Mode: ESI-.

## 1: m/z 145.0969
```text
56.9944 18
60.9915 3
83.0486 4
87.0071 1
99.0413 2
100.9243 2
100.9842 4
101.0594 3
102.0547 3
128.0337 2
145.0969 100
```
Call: Ion formula probably C6H13N2O2-. This spectrum alone may not be enough to confirm it. Observed at 12.9 min. Energy setting: 35.

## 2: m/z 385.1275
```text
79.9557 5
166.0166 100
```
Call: Unassigned. Observed at 3.8 min. Energy setting: 35.

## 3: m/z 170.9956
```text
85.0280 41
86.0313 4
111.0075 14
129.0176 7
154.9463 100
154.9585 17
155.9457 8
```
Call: Ion formula probably C3H7O6S-. This spectrum alone may not be enough to confirm it. Some main peaks are unassigned, so the spectrum may be mixed. Observed at 10.5 min. Energy setting: 35.

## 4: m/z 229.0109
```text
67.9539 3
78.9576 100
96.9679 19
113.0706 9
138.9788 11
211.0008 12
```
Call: Composition C5H10O8P-; not identified further. A better scan would help confirm this. Observed at 8.2 min. Energy setting: 35.

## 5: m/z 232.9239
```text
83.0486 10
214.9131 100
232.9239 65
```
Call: Likely inorganic or metal-containing ion. Observed at 13.4 min. Energy setting: 35.

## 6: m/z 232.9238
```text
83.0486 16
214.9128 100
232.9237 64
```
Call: Likely inorganic or metal-containing ion. Observed at 14.3 min. Energy setting: 35.

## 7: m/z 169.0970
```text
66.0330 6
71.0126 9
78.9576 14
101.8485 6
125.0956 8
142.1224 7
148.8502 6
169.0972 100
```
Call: Ion formula probably C8H13N2O2-. This spectrum alone may not be enough to confirm it. Observed at 11.9 min. Energy setting: 35.

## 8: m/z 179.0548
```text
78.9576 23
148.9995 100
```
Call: Ion formula probably C6H11O6-. Some main peaks are unassigned, so the spectrum may be mixed. The spectrum may be mixed. Observed at 2.1 min. Energy setting: 35.

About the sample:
Organism: Mus musculus
Acquired on: Thermo Q Exactive Orbitrap
Run details: treatment: 13C-glucose infusion of dam for 3 hours; material: fetal brain; health: diabetic pregnancy (hyperglycemic); time: embryonic day 18; genotype: Akita diabetic dam; chromatography: HILIC; SeQuant ZIC-HILIC (150 x 2.1mm,5um)
Dataset: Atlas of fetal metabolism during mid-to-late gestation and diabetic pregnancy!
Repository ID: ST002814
